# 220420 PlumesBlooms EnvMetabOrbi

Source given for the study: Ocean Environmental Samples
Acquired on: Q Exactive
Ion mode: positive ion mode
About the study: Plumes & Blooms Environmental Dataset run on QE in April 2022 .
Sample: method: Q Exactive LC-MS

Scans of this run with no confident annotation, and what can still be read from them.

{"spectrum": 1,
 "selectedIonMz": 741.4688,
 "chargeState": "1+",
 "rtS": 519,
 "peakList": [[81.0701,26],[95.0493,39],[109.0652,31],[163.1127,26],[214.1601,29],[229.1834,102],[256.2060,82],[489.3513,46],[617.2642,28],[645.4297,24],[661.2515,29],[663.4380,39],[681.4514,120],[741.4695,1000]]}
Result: By mass alone: 109.0652 C7H9O+, 95.0493 C6H7O+, 81.0701 C6H9+.

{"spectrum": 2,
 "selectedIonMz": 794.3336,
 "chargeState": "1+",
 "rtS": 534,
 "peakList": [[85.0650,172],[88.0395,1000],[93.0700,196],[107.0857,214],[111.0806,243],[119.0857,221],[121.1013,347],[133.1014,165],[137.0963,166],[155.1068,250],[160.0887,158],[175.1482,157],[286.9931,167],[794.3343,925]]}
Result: By mass alone: 155.1068 C9H15O2+, 137.0963 C9H13O+, 133.1014 C10H13+, 121.1013 C9H13+, 119.0857 C9H11+, 111.0806 C7H11O+, 107.0857 C8H11+, 93.0700 C7H9+, 88.0395 C3H6NO2+, 85.0650 C5H9O+.

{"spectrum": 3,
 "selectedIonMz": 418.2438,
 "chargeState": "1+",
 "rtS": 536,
 "peakList": [[95.0855,21],[144.1020,90],[162.1125,36],[236.1494,1000,"C10H22NO5+"],[337.2029,22],[373.1869,22],[400.3061,271]]}
Result: Tentative composition C20H36NO8+. This spectrum alone may not be enough to confirm it.

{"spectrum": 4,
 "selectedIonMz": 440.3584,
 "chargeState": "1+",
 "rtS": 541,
 "peakList": [[81.0701,218,"C6H9+"],[89.0598,841,"C4H9O2+"],[93.0699,206,"C7H9+"],[95.0857,271,"C7H11+"],[97.1012,321,"C7H13+"],[107.0857,238,"C8H11+"],[109.0651,222,"C7H9O+"],[109.1013,258,"C8H13+"],[121.0285,1000,"C7H5O2+"],[123.0804,202,"C8H11O+"],[133.0861,669,"C6H13O3+"],[155.1066,396,"C9H15O2+"],[239.1492,520,"C10H23O6+"],[405.3206,473,"C22H45O6+ (H2O + NH3 lost)"]]}
Result: Likely formula C22H46O7 ([M+NH4]+, ion C22H50NO7+). This scan alone may not settle the call.
Ranked candidates for C22H46O7 [M+NH4]+: 30% CCCCCCCCCCC(O)COCCOCCOCCOCCOCCO; 8% OCCCCCCCCCCCCOCCOCCOCCOCCOCCO; 62% something else

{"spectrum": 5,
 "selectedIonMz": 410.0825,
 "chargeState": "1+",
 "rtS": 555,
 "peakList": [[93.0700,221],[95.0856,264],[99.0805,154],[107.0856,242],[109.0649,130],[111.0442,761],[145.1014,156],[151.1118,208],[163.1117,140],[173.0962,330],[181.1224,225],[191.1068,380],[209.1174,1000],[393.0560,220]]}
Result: Mass differences fit NH3 to 393.0560. By mass alone: 163.1117 C11H15O+, 151.1118 C10H15O+, 145.1014 C11H13+, 111.0442 C6H7O2+, 109.0649 C7H9O+, 107.0856 C8H11+, 99.0805 C6H11O+, 95.0856 C7H11+, 93.0700 C7H9+. Ranked ion formulas (unconfirmed): C19H21ClNO5S+ 0.13.

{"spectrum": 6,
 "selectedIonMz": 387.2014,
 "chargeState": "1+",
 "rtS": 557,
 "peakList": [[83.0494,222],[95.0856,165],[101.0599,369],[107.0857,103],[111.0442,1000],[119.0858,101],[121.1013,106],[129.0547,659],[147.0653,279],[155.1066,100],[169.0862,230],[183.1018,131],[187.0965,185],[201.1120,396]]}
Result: Ranked ion formulas (unconfirmed): C19H31O8+ 0.89. If C19H31O8+: assigned ions: 201.1120 C10H17O4+, 187.0965 C9H15O4+, 183.1018 C10H15O3+, 169.0862 C9H13O3+, 155.1066 C9H15O2+, 147.0653 C6H11O4+, 129.0547 C6H9O3+, 121.1013 C9H13+, 119.0858 C9H11+, 111.0442 C6H7O2+, 107.0857 C8H11+, 101.0599 C5H9O2+, 95.0856 C7H11+, 83.0494 C5H7O+.

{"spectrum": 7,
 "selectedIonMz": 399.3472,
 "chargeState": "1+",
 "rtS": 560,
 "peakList": [[81.0702,499,"C6H9+"],[83.0857,298,"C6H11+"],[93.0698,290,"C7H9+"],[95.0856,514,"C7H11+"],[107.0857,1000,"C8H11+"],[108.0889,752],[109.0649,287,"C7H9O+"],[109.1014,379,"C8H13+"],[121.1014,364,"C9H13+"],[123.0805,310,"C8H11O+"],[125.0961,577,"C8H13O+"],[126.0995,549],[133.1015,309,"C10H13+"],[350.0338,393]]}
Result: Tentative composition C24H47O4+.

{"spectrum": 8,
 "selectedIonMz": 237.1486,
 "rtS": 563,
 "peakList": [[89.0599,245],[105.0699,223,"C8H9+"],[121.1012,394,"C9H13+"],[127.1119,223,"C8H15O+"],[133.1013,343,"C10H13+"],[145.1013,263,"C11H13+ (C3H8O3 lost)"],[147.1169,481,"C11H15+ (C3H6O3 lost)"],[149.1327,782,"C11H17+ (C3H4O3 lost)"],[173.1327,749,"C13H17+ (CH2O2 + H2O lost)"],[177.1275,473,"C12H17O+ (C2H4O2 lost)"],[205.1226,254,"C13H17O2+ (CH4O lost)"],[219.1388,544,"C14H19O2+ (H2O lost)"],[219.1742,617],[237.1488,1000,"precursor"]]}
Result: Likely formula C14H20O3 ([M+H]+, ion C14H21O3+).

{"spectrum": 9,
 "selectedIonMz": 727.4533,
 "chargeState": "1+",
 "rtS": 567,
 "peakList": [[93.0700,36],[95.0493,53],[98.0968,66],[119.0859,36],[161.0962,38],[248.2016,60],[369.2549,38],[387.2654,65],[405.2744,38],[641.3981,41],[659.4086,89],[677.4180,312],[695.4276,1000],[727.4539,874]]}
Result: Mass differences fit CH4O to 695.4276. By mass alone: 98.0968 C6H12N+, 95.0493 C6H7O+.

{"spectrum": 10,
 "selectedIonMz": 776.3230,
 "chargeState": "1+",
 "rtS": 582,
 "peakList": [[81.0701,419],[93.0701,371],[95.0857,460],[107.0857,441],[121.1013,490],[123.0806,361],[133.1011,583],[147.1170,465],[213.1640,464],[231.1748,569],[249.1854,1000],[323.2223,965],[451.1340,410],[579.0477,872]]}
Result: By mass alone: 147.1170 C11H15+, 133.1011 C10H13+, 123.0806 C8H11O+, 121.1013 C9H13+, 107.0857 C8H11+, 95.0857 C7H11+, 93.0701 C7H9+, 81.0701 C6H9+.

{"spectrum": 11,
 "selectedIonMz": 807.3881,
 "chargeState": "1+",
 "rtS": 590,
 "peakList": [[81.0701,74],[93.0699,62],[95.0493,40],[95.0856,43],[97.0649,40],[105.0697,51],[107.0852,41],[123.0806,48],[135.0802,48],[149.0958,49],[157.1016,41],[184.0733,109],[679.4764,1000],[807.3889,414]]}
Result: By mass alone: 105.0697 C8H9+, 93.0699 C7H9+, 81.0701 C6H9+.

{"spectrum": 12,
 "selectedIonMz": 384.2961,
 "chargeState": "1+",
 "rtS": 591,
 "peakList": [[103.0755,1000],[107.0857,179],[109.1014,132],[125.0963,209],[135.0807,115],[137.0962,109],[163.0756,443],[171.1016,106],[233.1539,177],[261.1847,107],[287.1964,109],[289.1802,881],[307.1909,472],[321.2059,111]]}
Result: By mass alone: 171.1016 C9H15O3+, 137.0962 C9H13O+, 135.0807 C9H11O+, 125.0963 C8H13O+, 109.1014 C8H13+, 107.0857 C8H11+, 103.0755 C5H11O2+.

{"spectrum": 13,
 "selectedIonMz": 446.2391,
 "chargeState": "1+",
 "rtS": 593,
 "peakList": [[81.0703,161,"C6H9+"],[87.0442,200,"C4H7O2+"],[95.0856,139,"C7H11+"],[99.0442,1000,"C5H7O2+"],[105.0699,117,"C8H9+"],[107.0856,175,"C8H11+"],[109.1013,113,"C8H13+"],[113.0599,314,"C6H9O2+"],[119.0858,119,"C9H11+"],[155.1071,172,"C9H15O2+"],[159.1168,129,"C12H15+"],[236.1493,283,"C10H22NO5+"],[331.1306,135],[428.3338,134]]}
Result: Tentative composition C21H36NO9+.

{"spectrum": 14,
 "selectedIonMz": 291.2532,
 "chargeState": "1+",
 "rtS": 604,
 "peakList": [[85.1013,457,"C6H13+"],[89.0598,1000],[95.0857,74,"C7H11+"],[107.0704,63,"C4H11O3+"],[133.0860,220],[135.0803,59],[149.0963,320],[151.0966,451,"C6H15O4+"],[161.0961,80],[163.1119,97],[191.1432,131],[231.1389,64],[249.1851,255],[273.1858,85]]}
Result: Tentative composition C16H35O4+. This spectrum alone may not be enough to confirm it.
Ranked candidates for C16H34O4 [M+H]+: 26% 2-[2-(2-decoxyethoxy)ethoxy]ethanol, CCCCCCCCCCOCCOCCOCCO; 8% 2-[2-(2-decan-2-yloxyethoxy)ethoxy]ethanol, CCCCCCCCC(C)OCCOCCOCCO; 66% something else

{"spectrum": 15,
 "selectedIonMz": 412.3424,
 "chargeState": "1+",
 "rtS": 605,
 "peakList": [[88.0758,36],[95.0856,20],[114.0916,53,"C6H12NO+"],[115.0755,1000,"C6H11O2+"],[116.0788,475],[132.1020,417,"C6H14NO2+"],[309.2791,225,"C20H37O2+"]]}
Result: Tentative composition C24H46NO4+.

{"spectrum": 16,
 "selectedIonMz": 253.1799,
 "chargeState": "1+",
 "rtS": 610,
 "peakList": [[95.0857,189,"C7H11+"],[98.9843,254],[107.0857,159,"C8H11+"],[117.0548,313,"C5H9O3+"],[119.0857,171,"C9H11+"],[137.0002,268],[155.0106,701],[161.1328,188,"C12H17+ (C3H8O3 lost)"],[165.0912,794,"C10H13O2+ (C5H12O lost)"],[197.1173,200,"C11H17O3+ (C4H8 lost)"],[207.1387,208,"C13H19O2+ (C2H6O lost)"],[208.1460,291,"C13H20O2+•"],[221.1541,459,"C14H21O2+ (CH4O lost)"],[253.1803,1000,"precursor"]]}
Result: Likely formula C15H24O3 ([M+H]+, ion C15H25O3+).

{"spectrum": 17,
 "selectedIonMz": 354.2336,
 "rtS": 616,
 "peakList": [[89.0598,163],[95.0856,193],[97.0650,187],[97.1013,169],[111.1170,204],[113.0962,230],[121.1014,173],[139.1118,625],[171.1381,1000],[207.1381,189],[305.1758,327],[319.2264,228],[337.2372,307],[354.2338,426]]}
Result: By mass alone: 139.1118 C9H15O+, 121.1014 C9H13+, 113.0962 C7H13O+, 111.1170 C8H15+, 97.1013 C7H13+, 97.0650 C6H9O+, 95.0856 C7H11+, 89.0598 C4H9O2+. Commonly read as 89.0598 (polyethylene glycol unit), though other structures fit.

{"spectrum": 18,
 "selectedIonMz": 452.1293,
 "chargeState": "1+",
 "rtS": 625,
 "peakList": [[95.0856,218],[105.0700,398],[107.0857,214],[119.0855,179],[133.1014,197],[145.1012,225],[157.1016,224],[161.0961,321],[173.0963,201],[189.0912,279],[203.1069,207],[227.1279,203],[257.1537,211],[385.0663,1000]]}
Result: By mass alone: 157.1016 C12H13+, 145.1012 C11H13+, 133.1014 C10H13+, 119.0855 C9H11+, 107.0857 C8H11+, 105.0700 C8H9+, 95.0856 C7H11+. Ranked ion formulas (unconfirmed): C28H19FNO4+ 0.14.

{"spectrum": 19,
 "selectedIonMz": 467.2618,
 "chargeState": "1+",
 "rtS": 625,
 "peakList": [[79.0545,124,"C6H7+"],[81.0700,329,"C6H9+"],[93.0700,107,"C7H9+"],[95.0858,182,"C7H11+"],[105.0700,113,"C8H9+"],[107.0855,160,"C8H11+"],[109.0649,116,"C7H9O+"],[109.1013,135,"C8H13+"],[119.0856,115,"C9H11+"],[121.1012,176,"C9H13+"],[149.0959,127,"C10H13O+"],[225.1119,265,"C12H17O4+"],[281.1717,137,"C14H26NaO4+"],[467.2614,1000,"precursor"]]}
Result: Tentative composition C23H40NaO8+. This spectrum alone may not be enough to confirm it.

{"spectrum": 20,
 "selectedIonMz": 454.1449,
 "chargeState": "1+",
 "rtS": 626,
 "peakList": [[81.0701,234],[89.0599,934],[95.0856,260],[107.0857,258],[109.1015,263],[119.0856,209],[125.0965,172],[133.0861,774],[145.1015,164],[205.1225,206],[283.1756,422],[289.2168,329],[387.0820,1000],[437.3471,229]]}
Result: By mass alone: 145.1015 C11H13+, 133.0861 C6H13O3+, 125.0965 C8H13O+, 119.0856 C9H11+, 109.1015 C8H13+, 107.0857 C8H11+, 95.0856 C7H11+, 89.0599 C4H9O2+, 81.0701 C6H9+. Commonly read as 133.0861 (polyethylene glycol unit), 89.0599 (polyethylene glycol unit), though other structures fit. Ranked ion formulas (unconfirmed): C15H30NNaO11P+ 0.11.

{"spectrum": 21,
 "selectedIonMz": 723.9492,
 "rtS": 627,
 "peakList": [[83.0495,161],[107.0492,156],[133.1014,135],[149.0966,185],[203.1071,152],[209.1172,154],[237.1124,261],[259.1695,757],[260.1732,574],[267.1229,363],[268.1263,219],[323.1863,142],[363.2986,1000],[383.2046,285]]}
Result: By mass alone: 149.0966 C10H13O+, 133.1014 C10H13+, 107.0492 C7H7O+, 83.0495 C5H7O+.

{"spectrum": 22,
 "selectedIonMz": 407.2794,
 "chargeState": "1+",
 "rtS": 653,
 "peakList": [[81.0701,76,"C6H9+"],[109.0651,55,"C7H9O+"],[127.0751,84,"C7H11O2+"],[146.0069,76],[149.0236,1000,"C8H5O3+"],[167.0340,96,"C8H7O4+"],[314.2675,121],[347.2752,86],[375.0580,148]]}
Result: Tentative composition C24H39O5+.
